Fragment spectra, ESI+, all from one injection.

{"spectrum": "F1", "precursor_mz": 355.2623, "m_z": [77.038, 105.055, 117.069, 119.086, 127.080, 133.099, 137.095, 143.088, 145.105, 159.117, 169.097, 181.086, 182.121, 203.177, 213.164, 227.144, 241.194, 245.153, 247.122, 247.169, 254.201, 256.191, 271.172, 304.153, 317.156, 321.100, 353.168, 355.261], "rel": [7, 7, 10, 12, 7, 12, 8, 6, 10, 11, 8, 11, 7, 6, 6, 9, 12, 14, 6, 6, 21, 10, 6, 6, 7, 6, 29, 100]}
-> Composition C24H35O2+; not identified further. This scan alone may not settle the call. It comes off at 278 s.

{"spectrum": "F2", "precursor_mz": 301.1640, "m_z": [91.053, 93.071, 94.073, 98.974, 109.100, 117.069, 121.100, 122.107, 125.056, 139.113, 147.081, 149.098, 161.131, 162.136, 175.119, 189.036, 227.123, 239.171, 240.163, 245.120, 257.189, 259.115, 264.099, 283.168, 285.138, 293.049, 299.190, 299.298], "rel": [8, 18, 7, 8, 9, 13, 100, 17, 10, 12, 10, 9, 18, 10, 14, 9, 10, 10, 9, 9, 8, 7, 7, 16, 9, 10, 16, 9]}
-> Composition C15H25O6+; not identified further. This scan alone may not settle the call. Some main peaks are unassigned, so the spectrum may be mixed. It comes off at 278 s.

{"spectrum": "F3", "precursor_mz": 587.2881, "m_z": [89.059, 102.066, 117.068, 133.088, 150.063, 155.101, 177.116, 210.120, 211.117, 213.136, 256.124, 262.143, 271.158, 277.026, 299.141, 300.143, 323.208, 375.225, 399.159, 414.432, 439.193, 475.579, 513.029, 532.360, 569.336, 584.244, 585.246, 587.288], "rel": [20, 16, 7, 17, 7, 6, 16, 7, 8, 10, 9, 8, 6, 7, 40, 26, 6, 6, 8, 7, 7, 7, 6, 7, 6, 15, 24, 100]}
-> Tentative composition C33H39N4O6+. This scan alone may not settle the call. Estimated probability 0.80. It comes off at 278 s.
Possible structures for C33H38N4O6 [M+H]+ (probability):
CC=C1C(=Cc2[nH]c(C=c3[nH]c(=CC4=NC(=O)C(CC)=C4C)c(C)c3CCC(=O)O)c(CCC(=O)O)c2C)N=C(O)C1C 15%
C=Cc1c(CC2=NC(=O)C(CCC(=O)O)=C2C)[nH]c(Cc2[nH]c(CC3=NC(=O)C(CCC(=O)O)=C3C)c(C)c2CC)c1C 3%
other 82%

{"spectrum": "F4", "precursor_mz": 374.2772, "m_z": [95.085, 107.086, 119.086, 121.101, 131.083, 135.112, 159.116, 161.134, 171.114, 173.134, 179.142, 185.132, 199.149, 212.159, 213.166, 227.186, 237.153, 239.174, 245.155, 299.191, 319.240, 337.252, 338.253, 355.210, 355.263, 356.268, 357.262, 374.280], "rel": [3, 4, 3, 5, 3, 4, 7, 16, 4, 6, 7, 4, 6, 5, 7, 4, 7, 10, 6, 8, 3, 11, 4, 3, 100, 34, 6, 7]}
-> Tentative composition C24H37O3+. What was isolated is the M+1 isotope of that ion. Estimated probability 0.89. It comes off at 279 s.

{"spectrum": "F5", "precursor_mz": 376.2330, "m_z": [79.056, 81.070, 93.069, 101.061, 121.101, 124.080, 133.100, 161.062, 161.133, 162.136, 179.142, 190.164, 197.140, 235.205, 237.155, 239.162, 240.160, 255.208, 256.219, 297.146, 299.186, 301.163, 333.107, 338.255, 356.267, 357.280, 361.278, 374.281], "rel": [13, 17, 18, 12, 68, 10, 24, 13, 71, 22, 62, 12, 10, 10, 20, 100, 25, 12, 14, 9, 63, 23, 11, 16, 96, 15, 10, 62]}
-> Composition C18H34NO7+; not identified further. This scan alone may not settle the call. Estimated probability 0.95. It comes off at 280 s.

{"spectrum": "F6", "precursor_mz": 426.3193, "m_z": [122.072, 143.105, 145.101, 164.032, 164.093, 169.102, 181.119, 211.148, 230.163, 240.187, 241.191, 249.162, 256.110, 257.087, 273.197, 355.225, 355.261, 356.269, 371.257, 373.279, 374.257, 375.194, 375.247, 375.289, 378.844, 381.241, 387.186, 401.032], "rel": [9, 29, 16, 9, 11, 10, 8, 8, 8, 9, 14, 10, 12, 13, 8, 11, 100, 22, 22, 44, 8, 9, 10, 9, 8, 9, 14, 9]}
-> Composition C24H44NO5+; not identified further. This scan alone may not settle the call. It comes off at 280 s.

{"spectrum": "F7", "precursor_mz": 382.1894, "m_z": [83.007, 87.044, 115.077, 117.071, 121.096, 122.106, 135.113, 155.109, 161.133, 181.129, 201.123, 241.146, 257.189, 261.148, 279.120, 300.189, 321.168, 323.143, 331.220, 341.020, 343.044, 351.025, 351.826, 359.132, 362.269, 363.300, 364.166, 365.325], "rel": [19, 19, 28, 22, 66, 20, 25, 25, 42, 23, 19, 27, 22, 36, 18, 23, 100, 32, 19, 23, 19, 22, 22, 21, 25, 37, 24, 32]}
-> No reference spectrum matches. No confident formula. By mass alone: 121.096 C4H13N2O2+, 117.071 C9H9+, 87.044 C4H7O2+. It comes off at 281 s.

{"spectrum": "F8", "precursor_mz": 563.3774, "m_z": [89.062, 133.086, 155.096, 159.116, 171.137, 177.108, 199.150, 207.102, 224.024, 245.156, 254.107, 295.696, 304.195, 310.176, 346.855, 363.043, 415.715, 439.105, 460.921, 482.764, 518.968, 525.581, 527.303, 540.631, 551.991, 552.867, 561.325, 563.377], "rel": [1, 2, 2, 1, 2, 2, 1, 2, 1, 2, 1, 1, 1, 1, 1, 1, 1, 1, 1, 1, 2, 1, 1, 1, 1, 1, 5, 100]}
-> Composition C27H56NaO10+; not identified further. This ion alone may not settle the call. It comes off at 282 s.

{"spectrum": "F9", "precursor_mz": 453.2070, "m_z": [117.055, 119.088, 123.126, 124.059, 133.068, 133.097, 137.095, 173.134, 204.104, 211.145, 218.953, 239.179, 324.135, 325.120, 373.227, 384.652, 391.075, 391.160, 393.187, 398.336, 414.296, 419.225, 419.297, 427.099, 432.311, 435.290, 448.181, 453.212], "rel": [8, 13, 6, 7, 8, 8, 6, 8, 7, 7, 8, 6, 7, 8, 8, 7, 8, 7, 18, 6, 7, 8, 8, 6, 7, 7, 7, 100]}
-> Tentative composition C21H34NaO9+. This scan alone may not settle the call. It comes off at 283 s.

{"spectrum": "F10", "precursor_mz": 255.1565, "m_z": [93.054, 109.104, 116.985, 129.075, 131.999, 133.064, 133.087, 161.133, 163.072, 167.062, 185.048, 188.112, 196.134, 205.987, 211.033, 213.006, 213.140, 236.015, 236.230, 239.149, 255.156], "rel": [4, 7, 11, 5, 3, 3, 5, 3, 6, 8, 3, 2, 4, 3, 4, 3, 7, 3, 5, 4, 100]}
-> Tentative composition C12H24NaO4+. This scan alone may not settle the call. It comes off at 283 s.

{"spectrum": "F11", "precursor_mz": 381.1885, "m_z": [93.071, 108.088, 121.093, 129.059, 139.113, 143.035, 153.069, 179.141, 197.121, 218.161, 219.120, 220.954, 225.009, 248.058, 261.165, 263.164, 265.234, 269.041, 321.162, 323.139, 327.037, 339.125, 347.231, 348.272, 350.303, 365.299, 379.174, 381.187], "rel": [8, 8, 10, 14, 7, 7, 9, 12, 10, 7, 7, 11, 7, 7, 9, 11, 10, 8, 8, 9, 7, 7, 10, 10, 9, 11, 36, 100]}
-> Tentative composition C18H30NaO7+. This scan alone may not settle the call. It comes off at 284 s.

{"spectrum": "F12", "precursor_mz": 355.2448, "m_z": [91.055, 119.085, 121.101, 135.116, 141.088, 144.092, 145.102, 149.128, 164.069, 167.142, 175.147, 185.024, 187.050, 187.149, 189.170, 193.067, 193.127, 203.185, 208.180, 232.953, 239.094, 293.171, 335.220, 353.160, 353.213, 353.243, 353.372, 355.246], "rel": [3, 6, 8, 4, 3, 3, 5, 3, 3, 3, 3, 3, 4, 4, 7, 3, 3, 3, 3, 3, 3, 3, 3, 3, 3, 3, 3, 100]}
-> Tentative composition C18H36NaO5+. This ion alone may not settle the call. It comes off at 286 s.

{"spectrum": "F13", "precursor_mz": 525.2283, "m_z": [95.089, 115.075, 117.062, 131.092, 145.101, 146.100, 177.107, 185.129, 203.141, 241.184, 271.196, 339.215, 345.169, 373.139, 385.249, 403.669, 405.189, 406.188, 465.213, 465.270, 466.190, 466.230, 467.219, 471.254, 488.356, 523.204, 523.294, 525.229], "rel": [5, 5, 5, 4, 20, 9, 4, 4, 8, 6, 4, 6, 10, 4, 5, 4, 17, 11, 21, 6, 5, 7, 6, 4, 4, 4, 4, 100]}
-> Tentative composition C24H38NaO11+. This scan alone may not settle the call. It comes off at 287 s.

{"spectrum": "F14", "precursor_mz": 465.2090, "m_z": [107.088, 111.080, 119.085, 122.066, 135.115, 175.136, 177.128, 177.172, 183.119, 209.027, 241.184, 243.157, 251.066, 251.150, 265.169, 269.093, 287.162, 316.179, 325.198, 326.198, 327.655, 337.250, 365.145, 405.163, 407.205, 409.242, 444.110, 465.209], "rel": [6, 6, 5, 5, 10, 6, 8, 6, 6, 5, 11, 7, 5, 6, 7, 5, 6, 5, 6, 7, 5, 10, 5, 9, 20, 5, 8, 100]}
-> Tentative composition C22H34NaO9+. This scan alone may not settle the call. It comes off at 287 s.

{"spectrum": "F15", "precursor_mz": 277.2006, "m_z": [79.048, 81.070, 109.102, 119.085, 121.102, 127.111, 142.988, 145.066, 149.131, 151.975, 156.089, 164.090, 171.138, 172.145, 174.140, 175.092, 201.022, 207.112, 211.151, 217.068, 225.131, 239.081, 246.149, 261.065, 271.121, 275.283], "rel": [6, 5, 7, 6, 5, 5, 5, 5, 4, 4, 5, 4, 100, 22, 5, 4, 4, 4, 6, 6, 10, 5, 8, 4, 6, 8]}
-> Tentative composition C14H29O5+. Estimated probability 0.58. It comes off at 288 s.
Possible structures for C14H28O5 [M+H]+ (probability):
2-[2-(2-hydroxyethoxy)ethoxy]ethyl octanoate, CCCCCCCC(=O)OCCOCCOCCO 29%
2-[2-(2-hydroxyethoxy)ethoxy]ethyl 6-methylheptanoate, CC(C)CCCCC(=O)OCCOCCOCCO 8%
2-[2-(2-hydroxyethoxy)ethoxy]ethyl 2-ethylhexanoate, CCCCC(CC)C(=O)OCCOCCOCCO 6%
other 57%

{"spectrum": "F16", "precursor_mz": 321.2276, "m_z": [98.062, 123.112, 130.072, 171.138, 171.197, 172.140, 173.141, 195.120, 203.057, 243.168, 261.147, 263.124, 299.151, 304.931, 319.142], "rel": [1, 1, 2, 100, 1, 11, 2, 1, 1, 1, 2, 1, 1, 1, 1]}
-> Likely 2-[2-[2-(2-hydroxyethoxy)ethoxy]ethoxy]ethyl octanoate, CCCCCCCC(=O)OCCOCCOCCOCCO (C16H32O6, [M+H]+). This scan alone may not settle the call. Estimated probability 0.74. It comes off at 289 s.
Possible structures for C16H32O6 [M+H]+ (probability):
2-[2-[2-(2-hydroxyethoxy)ethoxy]ethoxy]ethyl octanoate, CCCCCCCC(=O)OCCOCCOCCOCCO 74%
other 26%

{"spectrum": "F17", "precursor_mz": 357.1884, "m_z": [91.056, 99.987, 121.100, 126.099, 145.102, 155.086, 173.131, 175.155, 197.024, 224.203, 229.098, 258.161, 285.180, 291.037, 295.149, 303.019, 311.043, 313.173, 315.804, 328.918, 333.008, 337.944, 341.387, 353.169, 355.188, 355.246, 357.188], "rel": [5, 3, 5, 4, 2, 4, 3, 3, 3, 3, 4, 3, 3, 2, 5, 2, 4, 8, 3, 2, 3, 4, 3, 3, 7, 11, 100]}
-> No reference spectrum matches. No confident formula. By mass alone: 155.086 C12H11+, 121.100 C9H13+. It comes off at 291 s.

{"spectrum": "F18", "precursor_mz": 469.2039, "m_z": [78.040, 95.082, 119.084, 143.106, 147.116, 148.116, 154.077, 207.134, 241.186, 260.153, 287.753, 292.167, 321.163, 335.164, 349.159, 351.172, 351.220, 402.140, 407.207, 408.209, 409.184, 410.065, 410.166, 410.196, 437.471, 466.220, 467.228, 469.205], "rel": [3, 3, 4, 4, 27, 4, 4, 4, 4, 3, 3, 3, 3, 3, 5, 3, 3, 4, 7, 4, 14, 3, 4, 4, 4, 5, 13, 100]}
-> Tentative composition C21H34NaO10+. It comes off at 291 s.

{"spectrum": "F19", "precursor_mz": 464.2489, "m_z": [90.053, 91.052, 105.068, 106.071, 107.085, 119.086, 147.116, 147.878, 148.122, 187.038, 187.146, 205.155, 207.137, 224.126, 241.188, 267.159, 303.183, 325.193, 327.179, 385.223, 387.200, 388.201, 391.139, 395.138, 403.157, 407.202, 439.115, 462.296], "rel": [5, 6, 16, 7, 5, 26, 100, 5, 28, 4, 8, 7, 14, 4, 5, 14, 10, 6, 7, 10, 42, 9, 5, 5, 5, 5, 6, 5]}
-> Tentative composition C21H38NO10+. Estimated probability 0.66. It comes off at 292 s.

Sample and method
Sample origin: Homo sapiens
Acquired on: maXis impact HD
Study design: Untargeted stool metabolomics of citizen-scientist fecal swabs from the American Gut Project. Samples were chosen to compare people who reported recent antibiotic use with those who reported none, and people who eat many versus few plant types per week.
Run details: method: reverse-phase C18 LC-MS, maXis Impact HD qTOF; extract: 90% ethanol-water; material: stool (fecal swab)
Dataset: American Gut Phase 1 - Metabolomics
Accession: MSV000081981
